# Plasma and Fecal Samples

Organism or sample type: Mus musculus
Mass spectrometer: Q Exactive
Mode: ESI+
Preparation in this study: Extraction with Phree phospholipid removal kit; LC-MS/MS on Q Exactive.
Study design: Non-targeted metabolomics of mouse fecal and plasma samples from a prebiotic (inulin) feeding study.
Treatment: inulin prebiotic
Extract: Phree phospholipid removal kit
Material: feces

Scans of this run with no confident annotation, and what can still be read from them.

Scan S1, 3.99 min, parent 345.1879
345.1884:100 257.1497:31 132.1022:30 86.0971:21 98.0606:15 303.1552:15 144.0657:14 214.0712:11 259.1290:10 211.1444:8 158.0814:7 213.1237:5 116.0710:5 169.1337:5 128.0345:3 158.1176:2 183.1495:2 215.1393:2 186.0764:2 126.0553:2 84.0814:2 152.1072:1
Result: By mass alone: 144.0657 C6H10NO3+, 132.1022 C6H14NO2+, 128.0345 C5H6NO3+, 126.0553 C6H8NO2+, 116.0710 C5H10NO2+, 98.0606 C5H8NO+, 86.0971 C5H12N+. No formula scored well. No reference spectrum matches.

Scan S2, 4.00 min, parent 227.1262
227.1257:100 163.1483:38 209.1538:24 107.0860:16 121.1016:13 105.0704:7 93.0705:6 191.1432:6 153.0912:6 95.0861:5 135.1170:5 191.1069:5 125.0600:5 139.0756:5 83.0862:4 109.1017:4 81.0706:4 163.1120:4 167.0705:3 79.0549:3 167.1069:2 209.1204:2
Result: By mass alone: 163.1120 C11H15O+, 135.1170 C10H15+, 125.0600 C7H9O2+, 121.1016 C9H13+, 83.0862 C6H11+. No formula scored well. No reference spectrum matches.

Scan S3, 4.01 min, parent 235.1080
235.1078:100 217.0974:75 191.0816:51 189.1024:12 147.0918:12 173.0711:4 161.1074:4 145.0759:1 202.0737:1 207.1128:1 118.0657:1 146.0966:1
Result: [M+H]+ of C12H14N2O3; best candidate, uncertain: 4-(2-hydroxyethyl)-6,7-dimethyl-1H-quinoxaline-2,3-dione, Cc1cc2[nH]c(=O)c(=O)n(CCO)c2cc1C. Estimated probability 0.56.
Peak assignments: m/z 235.1078 precursor; m/z 217.0974 C12H13N2O2+; m/z 191.0816 C10H11N2O2+; m/z 189.1024 C11H13N2O+; m/z 173.0711 C10H9N2O+; m/z 161.1074 C10H13N2+; m/z 147.0918 C9H11N2+
Chance of each structure for C12H14N2O3 [M+H]+: 4-(2-hydroxyethyl)-6,7-dimethyl-1H-quinoxaline-2,3-dione, Cc1cc2[nH]c(=O)c(=O)n(CCO)c2cc1C, p=0.56; something else, p=0.44

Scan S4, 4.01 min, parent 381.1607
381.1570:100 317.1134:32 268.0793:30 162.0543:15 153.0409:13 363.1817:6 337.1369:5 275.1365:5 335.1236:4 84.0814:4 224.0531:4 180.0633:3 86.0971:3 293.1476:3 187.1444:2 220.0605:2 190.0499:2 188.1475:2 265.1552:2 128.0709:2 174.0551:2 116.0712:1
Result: By mass alone: 128.0709 C6H10NO2+, 86.0971 C5H12N+, 84.0814 C5H10N+. No formula scored well. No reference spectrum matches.

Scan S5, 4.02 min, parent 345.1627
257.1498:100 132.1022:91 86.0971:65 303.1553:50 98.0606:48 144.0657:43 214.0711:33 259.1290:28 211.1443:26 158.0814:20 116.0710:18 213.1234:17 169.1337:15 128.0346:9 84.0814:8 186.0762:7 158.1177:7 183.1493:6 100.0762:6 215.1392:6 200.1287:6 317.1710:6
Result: By mass alone: 158.0814 C7H12NO3+, 144.0657 C6H10NO3+, 132.1022 C6H14NO2+, 128.0346 C5H6NO3+, 116.0710 C5H10NO2+, 100.0762 C5H10NO+, 98.0606 C5H8NO+, 86.0971 C5H12N+, 84.0814 C5H10N+. No formula scored well. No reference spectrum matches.

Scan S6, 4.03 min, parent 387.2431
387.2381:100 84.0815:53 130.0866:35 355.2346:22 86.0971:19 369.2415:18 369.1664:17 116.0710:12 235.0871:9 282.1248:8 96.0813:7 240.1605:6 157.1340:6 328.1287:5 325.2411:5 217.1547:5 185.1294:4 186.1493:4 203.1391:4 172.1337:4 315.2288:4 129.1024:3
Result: By mass alone: 172.1337 C9H18NO2+, 157.1340 C8H17N2O+, 130.0866 C6H12NO2+, 129.1024 C6H13N2O+, 116.0710 C5H10NO2+, 96.0813 C6H10N+, 86.0971 C5H12N+, 84.0815 C5H10N+. No formula scored well. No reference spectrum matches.

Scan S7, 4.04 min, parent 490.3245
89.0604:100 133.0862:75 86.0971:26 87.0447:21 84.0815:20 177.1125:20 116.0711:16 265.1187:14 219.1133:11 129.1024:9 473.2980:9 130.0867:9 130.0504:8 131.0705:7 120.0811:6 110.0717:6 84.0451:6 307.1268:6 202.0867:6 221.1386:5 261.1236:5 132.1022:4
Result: Best ion formula, uncertain: C21H48NO11+. This scan alone may not settle the call. Estimated probability 0.88.
Peak assignments: m/z 473.2980 C21H45O11+; m/z 221.1386 C10H21O5+; m/z 202.0867 C12H12NO2+; m/z 177.1125 C8H17O4+; m/z 133.0862 C6H13O3+; m/z 131.0705 C6H11O3+; m/z 89.0604 C4H9O2+; m/z 87.0447 C4H7O2+

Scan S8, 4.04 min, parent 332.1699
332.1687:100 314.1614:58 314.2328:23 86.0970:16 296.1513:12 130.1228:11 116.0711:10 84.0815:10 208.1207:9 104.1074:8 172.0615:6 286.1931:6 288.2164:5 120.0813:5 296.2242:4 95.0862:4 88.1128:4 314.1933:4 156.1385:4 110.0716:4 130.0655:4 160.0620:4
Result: By mass alone: 156.1385 C9H18NO+, 130.1228 C7H16NO+, 130.0655 C9H8N+, 120.0813 C8H10N+, 116.0711 C5H10NO2+, 110.0716 C5H8N3+, 104.1074 C5H14NO+, 95.0862 C7H11+, 88.1128 C5H14N+, 86.0970 C5H12N+, 84.0815 C5H10N+. No formula scored well. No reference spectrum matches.
